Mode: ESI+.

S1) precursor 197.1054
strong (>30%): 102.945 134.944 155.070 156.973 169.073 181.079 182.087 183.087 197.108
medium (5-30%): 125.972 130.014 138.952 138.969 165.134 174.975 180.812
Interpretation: Composition C13H13N2+; not identified further. A better scan would help confirm this. Some main peaks are unassigned, so the spectrum may be mixed. It comes off at 186 s.

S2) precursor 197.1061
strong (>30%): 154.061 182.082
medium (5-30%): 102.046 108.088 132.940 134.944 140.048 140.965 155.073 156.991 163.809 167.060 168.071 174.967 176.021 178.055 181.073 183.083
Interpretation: Ion C13H13N2+, likely [M+H]+ of C13H12N2; structure open. Some main peaks are unassigned, so the spectrum may be mixed. It comes off at 189 s.

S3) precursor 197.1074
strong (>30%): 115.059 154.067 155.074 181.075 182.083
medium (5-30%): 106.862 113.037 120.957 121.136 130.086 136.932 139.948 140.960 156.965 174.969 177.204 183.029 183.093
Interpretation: Ion C13H13N2+, likely [M+H]+ of C13H12N2; structure open. Some main peaks are unassigned, so the spectrum may be mixed. It comes off at 191 s.

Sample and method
Acquired on: maXis
Preparation in this study: Compounds diluted from 10 mM DMSO stock to 10 µM in methanol; Kinetex C18 column, 7 min water-acetonitrile gradient with 0.1% formic acid; maXis qTOF, positive ESI, data-dependent MS/MS.
Run details: method: Bruker maXis qTOF, positive ESI, C18 reversed phase LC-MS/MS; material: natural product library compound MLS000728598; run type: standard
Study: NIH Natural Products Library
